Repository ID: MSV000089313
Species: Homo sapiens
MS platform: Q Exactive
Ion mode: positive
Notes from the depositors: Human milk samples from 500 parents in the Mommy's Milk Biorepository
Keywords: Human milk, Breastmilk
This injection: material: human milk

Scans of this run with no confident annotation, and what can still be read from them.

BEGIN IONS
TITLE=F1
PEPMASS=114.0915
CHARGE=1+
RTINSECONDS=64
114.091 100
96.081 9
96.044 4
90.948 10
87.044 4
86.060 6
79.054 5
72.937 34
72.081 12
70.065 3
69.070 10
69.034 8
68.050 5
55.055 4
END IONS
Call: Ion C6H12NO+, likely [M+H]+ of C6H11NO; structure open. (p = 0.80).
Annotated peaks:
  55.055 C4H7+
  68.050 C4H6N+
  69.034 C4H5O+
  69.070 C5H9+
  70.065 C4H8N+
  72.081 C4H10N+
  79.054 C6H7+
  86.060 C4H8NO+
  96.081 C6H10N+
  114.091 C6H12NO+ (precursor)
Ranked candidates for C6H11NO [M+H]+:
  Caprolactam, OC1=NCCCCC1, p=0.13
  3-iminohexan-2-one, CCCC(=N)C(C)=O, p=0.05
  something else, p=0.82

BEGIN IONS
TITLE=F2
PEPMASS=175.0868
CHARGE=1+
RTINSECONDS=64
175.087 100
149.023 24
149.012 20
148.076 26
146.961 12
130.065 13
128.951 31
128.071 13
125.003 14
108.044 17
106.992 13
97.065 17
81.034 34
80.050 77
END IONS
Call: Ion formula probably C10H11N2O+. (p = 0.81).
Annotated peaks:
  80.050 C5H6N+
  81.034 C5H5O+
  97.065 C6H9O+
  108.044 C6H6NO+
  130.065 C9H8N+
  148.076 C9H10NO+
  175.087 C10H11N2O+ (precursor)

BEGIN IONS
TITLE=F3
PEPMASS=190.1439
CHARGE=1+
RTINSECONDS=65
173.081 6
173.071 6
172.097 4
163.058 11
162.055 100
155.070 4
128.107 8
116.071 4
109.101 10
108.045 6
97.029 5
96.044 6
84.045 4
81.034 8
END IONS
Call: Ion C9H20NO3+, likely [M+NH4]+ of C9H16O3; structure open. Some main peaks are unassigned, so the spectrum may be mixed.
